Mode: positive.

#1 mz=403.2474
85.0647,12 C5H9O+
95.0857,21 C7H11+
117.0646,16
119.0858,24 C9H11+
133.0941,14
159.0796,15 C11H11O+
185.1345,17
192.0822,15
199.1474,19 C15H19+
201.1607,17
209.1316,36 C16H17+ loss of C8H18O5
212.1053,14
227.1409,18 C16H19O+ loss of C8H16O4
229.1559,16
234.1392,17
241.2166,14 C15H29O2+ loss of C9H6O3
245.1535,22 C16H21O2+ loss of C8H14O3
251.1396,13
311.2306,14
321.2182,36 C23H29O+ loss of CH6O4
322.2209,14
339.2310,86 C23H31O2+ loss of CH2O2 + H2O
340.2353,15
357.4409,14
367.2267,100 C24H31O3+ loss of 2 H2O
369.2394,31
385.2334,37 C24H33O4+ loss of H2O
387.2474,13
[M+H]+ of C24H34O5; probably Dehydrocholic acid, CC(CCC(=O)O)C1CCC2C3C(=O)CC4CC(=O)CCC4(C)C3CC(=O)C12C or a near isomer. (p = 0.76). Retention 181 s.
Possible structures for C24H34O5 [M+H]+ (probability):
Dehydrocholic acid, CC(CCC(=O)O)C1CCC2C3C(=O)CC4CC(=O)CCC4(C)C3CC(=O)C12C 0.20
CC(CCC(=O)O)C1CCC2C3CC(=O)C4CC(=O)CCC4(C)C3CC(=O)C12C 0.08
CC(CCC(=O)O)C1CCC2C3CCC4=C(O)C(=O)CCC4(C)C3CC(=O)C12C 0.06
3,12,15-Trioxo-5beta-cholan-24-oic Acid, CC(CCC(=O)O)C1CC(=O)C2C3CCC4CC(=O)CCC4(C)C3CC(=O)C12C 0.04
not listed 0.62

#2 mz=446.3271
81.0332,3
82.0616,2
95.0855,2
100.0742,2
107.0866,2
121.0618,3
128.0701,18 C6H10NO2+
128.1073,2
129.0688,2
131.0879,2
140.1079,2
143.0844,2
145.0995,3
156.1056,2
161.0966,2
161.1306,6
176.1181,2
197.1359,2
271.2066,5
333.2263,2
351.2304,3
369.2487,4
387.2510,3
405.2674,7
428.3172,100 C27H42NO3+ loss of H2O
429.3196,24
430.3230,5
446.3224,2 C27H44NO4+ precursor
Ion formula C27H44NO4+; adduct and structure open. A better scan would help confirm this. (p = 0.92). Retention 179 s.

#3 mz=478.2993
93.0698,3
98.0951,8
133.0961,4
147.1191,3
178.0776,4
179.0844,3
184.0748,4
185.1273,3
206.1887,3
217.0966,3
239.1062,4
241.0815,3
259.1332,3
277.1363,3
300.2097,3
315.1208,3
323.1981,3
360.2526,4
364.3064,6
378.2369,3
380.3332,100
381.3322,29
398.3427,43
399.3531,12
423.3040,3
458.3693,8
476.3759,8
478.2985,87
Best ion formula, uncertain: C27H44NO4S+. A better scan would help confirm this. Retention 180 s.

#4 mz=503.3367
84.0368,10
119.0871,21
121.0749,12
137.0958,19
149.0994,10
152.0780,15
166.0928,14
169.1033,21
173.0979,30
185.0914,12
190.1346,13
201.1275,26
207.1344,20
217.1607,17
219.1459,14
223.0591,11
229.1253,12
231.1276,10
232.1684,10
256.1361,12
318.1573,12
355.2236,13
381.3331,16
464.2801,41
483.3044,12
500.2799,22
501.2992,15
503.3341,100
Best ion formula, uncertain: C30H47O6+. A better scan would help confirm this. Much of the strong signal is not assigned to this ion. Retention 181 s.

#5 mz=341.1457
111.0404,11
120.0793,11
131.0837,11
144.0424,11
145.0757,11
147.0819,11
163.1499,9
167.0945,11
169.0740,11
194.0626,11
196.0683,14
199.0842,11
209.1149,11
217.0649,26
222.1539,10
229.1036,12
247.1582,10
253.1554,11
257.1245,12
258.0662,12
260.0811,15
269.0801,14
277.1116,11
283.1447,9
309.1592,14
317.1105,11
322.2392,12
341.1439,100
Best ion formula, uncertain: C17H22N2NaO4+. This ion alone may not settle the call. Retention 168 s.

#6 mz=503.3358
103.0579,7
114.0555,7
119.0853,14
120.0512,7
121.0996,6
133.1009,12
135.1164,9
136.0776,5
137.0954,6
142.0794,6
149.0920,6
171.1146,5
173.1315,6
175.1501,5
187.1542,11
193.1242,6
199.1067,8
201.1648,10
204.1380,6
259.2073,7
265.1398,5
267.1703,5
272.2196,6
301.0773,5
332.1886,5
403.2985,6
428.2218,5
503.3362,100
Best ion formula, uncertain: C30H47O6+. A better scan would help confirm this. Retention 176 s.

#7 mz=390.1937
130.0653,23 C9H8N+
143.0906,4
144.0787,8
147.0677,4
149.0824,7 C7H9N4+
159.1921,5
163.0607,9 C7H7N4O+
165.0829,13
166.0649,9 C12H8N+
167.0755,7
168.0766,6 C7H10N3O2+
185.1414,5
191.0561,11 C8H7N4O2+ loss of C14H17N
192.0621,21
193.0711,81 C8H9N4O2+ loss of C14H15N
194.0748,8
196.0953,5
198.1268,16 C14H16N+ loss of C8H8N4O2
259.0688,6
275.2189,5
290.1096,5
322.0787,8
322.1290,53 C17H16N5O2+ loss of C5H8
323.1165,6
323.1408,5
334.1385,5
353.2056,5
390.1906,100 C22H24N5O2+ precursor
Best ion formula, uncertain: C22H24N5O2+. Class: Indoles and derivatives. (p = 0.56). Retention 178 s.
Possible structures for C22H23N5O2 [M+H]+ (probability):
Roquefortine C, C=CC(C)(C)C12CC3C(O)=NC(=Cc4cnc[nH]4)C(=O)N3C1Nc1ccccc12 0.19
not listed 0.81

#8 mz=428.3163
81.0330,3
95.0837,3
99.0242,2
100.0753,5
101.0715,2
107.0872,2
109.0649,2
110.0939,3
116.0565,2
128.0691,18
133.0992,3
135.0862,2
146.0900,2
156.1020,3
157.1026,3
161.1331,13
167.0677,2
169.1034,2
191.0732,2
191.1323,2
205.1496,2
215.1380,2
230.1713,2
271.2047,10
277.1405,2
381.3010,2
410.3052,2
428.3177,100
Neutral losses: H2O to 410.3052. Fragments with one fitting formula: 156.1020 C8H14NO2+, 109.0649 C7H9O+, 101.0715 C4H9N2O+. Retention 178 s.

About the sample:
Sample origin: Homo sapiens
Mass spectrometer: maXis
Extract: methanol-water (1:1)
Clinical group: healthy
Material: feces
Method: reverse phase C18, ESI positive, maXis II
Data set: twin study
